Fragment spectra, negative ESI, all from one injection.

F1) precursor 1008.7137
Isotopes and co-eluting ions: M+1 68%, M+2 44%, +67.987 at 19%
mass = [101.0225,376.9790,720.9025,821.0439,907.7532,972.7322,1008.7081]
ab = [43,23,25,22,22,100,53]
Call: Ion formula probably C54H103ClNO13-. A better scan would help confirm this. Retention 11.9 min. Collision energy 25.

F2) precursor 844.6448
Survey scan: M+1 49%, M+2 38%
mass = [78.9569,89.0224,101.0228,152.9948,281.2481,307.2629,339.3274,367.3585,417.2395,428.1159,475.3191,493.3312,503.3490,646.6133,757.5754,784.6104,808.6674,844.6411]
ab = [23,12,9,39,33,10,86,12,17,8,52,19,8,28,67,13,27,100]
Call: Likely the lipid HexCer 42:2;O2 (C48H91NO8, [M+Cl]-). Another ion of the same compound would help confirm this. Retention 11.9 min. Collision energy 25.
Annotated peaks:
- 281.2481 = C18H33O2-
- 339.3274 = C22H43O2-
- 367.3585 = C24H47O2-
- 475.3191 = C26H48ClO5-
- 493.3312 = C26H50ClO6-
- 646.6133 = C42H80NO3- loss of C6H11ClO5
- 757.5754 = C44H82ClO7- loss of C4H9NO
- 808.6674 = C48H90NO8- loss of HCl
- 844.6411 = C48H91ClNO8- precursor

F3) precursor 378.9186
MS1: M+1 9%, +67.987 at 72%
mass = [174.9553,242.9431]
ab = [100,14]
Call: Reads as inorganic or metal-containing ion. Retention 11.9 min. Collision energy 25.

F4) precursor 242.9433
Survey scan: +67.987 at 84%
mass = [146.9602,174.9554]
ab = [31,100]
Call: Reads as inorganic or metal-containing ion. A better scan would help confirm this. Retention 11.9 min. Collision energy 25.

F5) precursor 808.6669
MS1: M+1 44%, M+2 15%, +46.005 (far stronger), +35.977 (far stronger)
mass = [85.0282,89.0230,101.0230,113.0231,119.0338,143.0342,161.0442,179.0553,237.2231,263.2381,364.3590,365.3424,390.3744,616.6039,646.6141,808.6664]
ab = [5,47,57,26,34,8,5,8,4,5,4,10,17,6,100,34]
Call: [M-H]- of HexCer 42:2;O2, C48H91NO8. Retention 11.9 min. Collision energy 25.

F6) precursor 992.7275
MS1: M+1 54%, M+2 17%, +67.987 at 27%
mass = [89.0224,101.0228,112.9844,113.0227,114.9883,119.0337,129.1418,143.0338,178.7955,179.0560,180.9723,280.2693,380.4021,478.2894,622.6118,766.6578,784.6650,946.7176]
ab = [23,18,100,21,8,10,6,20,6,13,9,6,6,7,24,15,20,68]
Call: Ion formula C53H102NO15-; adduct and structure open. Retention 11.9 min. Collision energy 25.

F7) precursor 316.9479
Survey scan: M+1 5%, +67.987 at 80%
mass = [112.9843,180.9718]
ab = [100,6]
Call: Likely salt cluster ion: C5HO6F6Na2-. Retention 12.0 min. Collision energy 25.

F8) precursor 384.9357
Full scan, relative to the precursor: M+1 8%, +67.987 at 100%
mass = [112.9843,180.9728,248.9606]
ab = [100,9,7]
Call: Likely salt cluster ion: C6O6F9Na2-. Retention 12.0 min. Collision energy 25.

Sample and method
Organism: Homo sapiens
Acquired on: Thermo Q Exactive Orbitrap
Genotype: STBD1 knockdown (shSTBD1)
Material: renal cancer cells
Medium: DMEM with 10% fetal bovine serum
Method: negative ion mode
Strain: RCC4
Extract: methanol-chloroform lipid extraction
Dataset: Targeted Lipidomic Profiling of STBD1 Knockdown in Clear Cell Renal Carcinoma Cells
